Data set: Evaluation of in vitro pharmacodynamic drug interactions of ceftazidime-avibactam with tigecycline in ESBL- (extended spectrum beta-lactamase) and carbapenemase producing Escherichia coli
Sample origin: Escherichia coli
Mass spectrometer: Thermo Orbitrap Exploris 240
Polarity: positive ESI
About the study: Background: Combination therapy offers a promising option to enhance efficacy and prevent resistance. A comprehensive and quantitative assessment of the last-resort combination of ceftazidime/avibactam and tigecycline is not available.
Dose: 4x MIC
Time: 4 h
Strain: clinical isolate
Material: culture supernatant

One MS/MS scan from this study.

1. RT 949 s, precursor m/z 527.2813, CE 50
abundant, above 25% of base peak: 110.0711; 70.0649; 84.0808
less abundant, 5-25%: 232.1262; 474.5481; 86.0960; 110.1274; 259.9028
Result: Low-mass fragments fit 110.0711 C5H8N3+, 86.0960 C5H12N+, 84.0808 C5H10N+, 70.0649 C4H8N+. Often a marker: 110.0711 (histidine immonium), 86.0960 (leucine or isoleucine immonium), 84.0808 (lysine or pipecolate immonium); isomers are possible. The spectrum may be mixed.
